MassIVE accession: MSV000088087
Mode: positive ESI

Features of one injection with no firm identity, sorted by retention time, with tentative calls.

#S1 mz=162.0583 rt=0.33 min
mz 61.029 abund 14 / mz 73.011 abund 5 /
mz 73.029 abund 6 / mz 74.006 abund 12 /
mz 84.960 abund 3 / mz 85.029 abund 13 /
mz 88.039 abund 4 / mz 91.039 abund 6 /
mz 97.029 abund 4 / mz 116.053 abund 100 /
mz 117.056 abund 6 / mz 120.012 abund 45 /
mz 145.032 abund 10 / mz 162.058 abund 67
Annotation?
[M+H]+ of C6H11NO2S; best candidate, uncertain: S-allyl-L-cysteine, C=CCSCC(N)C(=O)O.
Peaks: 162.058: C6H12NO2S+ precursor; 145.032: C6H9O2S+ loss of NH3; 120.012: C3H6NO2S+ loss of C3H6; 116.053: C5H10NS+ loss of CH2O2; 97.029: C5H5O2+ loss of CH7NS; 88.039: C3H6NO2+ loss of C3H6S; 85.029: C4H5O2+ loss of C2H7NS; 74.006: C2H4NS+ loss of C4H8O2; 73.029: C3H5O2+ loss of C3H7NS; 73.011: C3H5S+ loss of C3H7NO2; 61.029: C2H5O2+
Structure candidates for C6H11NO2S [M+H]+, most likely first: S-allyl-L-cysteine, C=CCSCC(N)C(=O)O, p=57%; 6-methylthiomorpholine-3-carboxylic acid, CC1CNC(C(=O)O)CS1, p=5%; 5-methylthiomorpholine-3-carboxylic acid, CC1CSCC(C(=O)O)N1, p=3%; not listed, p=35%

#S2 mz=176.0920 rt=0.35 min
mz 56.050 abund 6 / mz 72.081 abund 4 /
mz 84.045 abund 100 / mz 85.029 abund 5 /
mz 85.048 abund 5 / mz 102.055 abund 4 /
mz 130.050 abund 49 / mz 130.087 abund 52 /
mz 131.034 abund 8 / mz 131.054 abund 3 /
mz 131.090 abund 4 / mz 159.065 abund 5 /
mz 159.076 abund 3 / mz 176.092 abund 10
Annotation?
Likely Poly(gamma-ethyl L-glutamate), CCOC(=O)CCC(N)C(=O)O (C7H13NO4, [M+H]+). Likely class: Carboxylic acids and derivatives.
Peaks: 176.092: C7H14NO4+ precursor; 159.065: C7H11O4+ loss of NH3; 131.034: C5H7O4+ loss of C2H7N; 130.087: C6H12NO2+ loss of CH2O2; 130.050: C5H8NO3+ loss of C2H6O; 102.055: C4H8NO2+ (piece *CCC(N)C(=O)O); 85.029: C4H5O2+ loss of C3H9NO2; 84.045: C4H6NO+ loss of C3H8O3; 56.050: C3H6N+
Structure candidates for C7H13NO4 [M+H]+, most likely first: Poly(gamma-ethyl L-glutamate), CCOC(=O)CCC(N)C(=O)O, p=76%; not listed, p=24%

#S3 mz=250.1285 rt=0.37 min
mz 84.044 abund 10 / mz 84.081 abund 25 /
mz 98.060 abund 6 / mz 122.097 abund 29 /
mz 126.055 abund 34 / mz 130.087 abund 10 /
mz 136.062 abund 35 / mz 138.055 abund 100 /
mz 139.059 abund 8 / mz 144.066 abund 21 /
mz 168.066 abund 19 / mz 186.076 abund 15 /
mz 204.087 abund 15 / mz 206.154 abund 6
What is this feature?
Likely formula C10H19NO6 ([M+H]+, ion C10H20NO6+). Likely class: Organooxygen compounds.
Peaks: 204.087: C8H14NO5+ loss of C2H6O; 186.076: C8H12NO4+ loss of C2H8O2; 168.066: C8H10NO3+ loss of C2H10O3; 144.066: C6H10NO3+; 138.055: C7H8NO2+; 130.087: C6H12NO2+; 126.055: C6H8NO2+; 122.097: C8H12N+; 98.060: C5H8NO+; 84.081: C5H10N+; 84.044: C4H6NO+
Structure candidates for C10H19NO6 [M+H]+, most likely first: CCOC1OC(CO)C(O)C(O)C1NC(C)=O, p=17%; not listed, p=83%

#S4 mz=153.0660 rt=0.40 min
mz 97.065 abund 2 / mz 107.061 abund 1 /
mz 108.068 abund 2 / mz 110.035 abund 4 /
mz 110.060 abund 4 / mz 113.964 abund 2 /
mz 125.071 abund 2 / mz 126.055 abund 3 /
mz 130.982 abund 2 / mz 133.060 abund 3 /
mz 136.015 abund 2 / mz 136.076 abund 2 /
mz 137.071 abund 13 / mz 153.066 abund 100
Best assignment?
Ion formula C7H9N2O2+; adduct and structure open.

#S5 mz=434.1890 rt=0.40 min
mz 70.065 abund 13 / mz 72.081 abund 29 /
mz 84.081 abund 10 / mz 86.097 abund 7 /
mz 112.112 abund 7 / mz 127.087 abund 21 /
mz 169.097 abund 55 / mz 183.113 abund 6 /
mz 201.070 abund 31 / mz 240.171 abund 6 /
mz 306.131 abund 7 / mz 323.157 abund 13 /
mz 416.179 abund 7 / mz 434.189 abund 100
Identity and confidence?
Likely formula C17H31N5O4S2 ([M+H]+, ion C17H32N5O4S2+). Likely class: Carboxylic acids and derivatives.
Peaks: 434.189: C17H32N5O4S2+ precursor; 416.179: C17H30N5O3S2+ loss of H2O; 323.157: C12H27N4O2S2+; 306.131: C12H24N3O2S2+; 240.171: C12H22N3O2+; 183.113: C9H15N2O2+; 169.097: C8H13N2O2+; 127.087: C6H11N2O+; 112.112: C7H14N+; 86.097: C5H12N+; 84.081: C5H10N+; 72.081: C4H10N+; 70.065: C4H8N+

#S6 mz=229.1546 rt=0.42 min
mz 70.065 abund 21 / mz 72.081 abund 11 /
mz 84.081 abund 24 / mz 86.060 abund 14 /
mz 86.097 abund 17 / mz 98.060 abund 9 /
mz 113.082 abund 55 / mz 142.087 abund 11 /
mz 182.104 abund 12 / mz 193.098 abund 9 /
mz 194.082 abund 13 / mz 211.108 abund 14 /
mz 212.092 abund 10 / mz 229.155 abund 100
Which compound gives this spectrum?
Ion formula C11H21N2O3+; adduct and structure open. A better scan would help confirm this.
Peaks: 229.155: C11H21N2O3+ precursor; 142.087: C7H12NO2+ loss of C4H9NO; 98.060: C5H8NO+; 86.097: C5H12N+; 86.060: C4H8NO+; 84.081: C5H10N+; 72.081: C4H10N+; 70.065: C4H8N+
Structure candidates for C11H20N2O3 [M]+, most likely first: Tmap, CC(C(=O)N1CCCC1C(=O)[O-])[N+](C)(C)C, p=23%; not listed, p=77%

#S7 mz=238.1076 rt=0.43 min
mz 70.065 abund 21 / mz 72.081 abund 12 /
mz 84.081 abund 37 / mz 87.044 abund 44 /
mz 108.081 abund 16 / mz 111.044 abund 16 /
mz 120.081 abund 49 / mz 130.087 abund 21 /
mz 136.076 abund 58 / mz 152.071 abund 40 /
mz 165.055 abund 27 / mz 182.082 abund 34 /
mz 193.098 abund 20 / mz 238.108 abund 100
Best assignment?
[M+H]+ of C12H15NO4; best candidate, uncertain: 3-(4-hydroxyphenyl)-2-(propanoylamino)propanoic acid, CCC(=O)NC(Cc1ccc(O)cc1)C(=O)O.
Peaks: 238.108: C12H16NO4+ precursor; 182.082: C9H12NO3+ loss of C3H4O; 165.055: C9H9O3+ loss of C3H7NO; 152.071: C8H10NO2+ loss of C4H6O2; 136.076: C8H10NO+; 130.087: C6H12NO2+; 120.081: C8H10N+; 111.044: C6H7O2+; 108.081: C7H10N+; 87.044: C4H7O2+; 84.081: C5H10N+; 72.081: C4H10N+; 70.065: C4H8N+
Structure candidates for C12H15NO4 [M+H]+, most likely first: 3-(4-hydroxyphenyl)-2-(propanoylamino)propanoic acid, CCC(=O)NC(Cc1ccc(O)cc1)C(=O)O, p=51%; not listed, p=49%

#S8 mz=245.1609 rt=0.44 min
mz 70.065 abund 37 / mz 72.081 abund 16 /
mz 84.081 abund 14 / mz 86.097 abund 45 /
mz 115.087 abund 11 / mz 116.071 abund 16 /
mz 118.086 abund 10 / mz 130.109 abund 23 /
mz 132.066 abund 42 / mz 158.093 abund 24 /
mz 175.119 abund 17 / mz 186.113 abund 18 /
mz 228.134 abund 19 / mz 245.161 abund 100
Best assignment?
[M+H]+ of C10H20N4O3; a weak lead is C4:0 N-Acyl Arginine, CCCC(=O)NC(CCCNC(=N)N)C(=O)O or something close to it. The candidate was generated in silico. Likely class: Carboxylic acids and derivatives.
Peaks: 245.161: C10H21N4O3+ precursor; 228.134: C10H18N3O3+ loss of NH3; 186.113: C9H16NO3+ loss of CH5N3; 175.119: C6H15N4O2+ loss of C4H6O; 158.093: C6H12N3O2+ loss of C4H9NO; 132.066: C5H10NO3+; 118.086: C5H12NO2+; 116.071: C5H10NO2+; 115.087: C5H11N2O+; 86.097: C5H12N+; 84.081: C5H10N+; 72.081: C4H10N+; 70.065: C4H8N+
Structure candidates for C10H20N4O3 [M+H]+, most likely first: C4:0 N-Acyl Arginine, CCCC(=O)NC(CCCNC(=N)N)C(=O)O (in silico), p=74%; not listed, p=26%
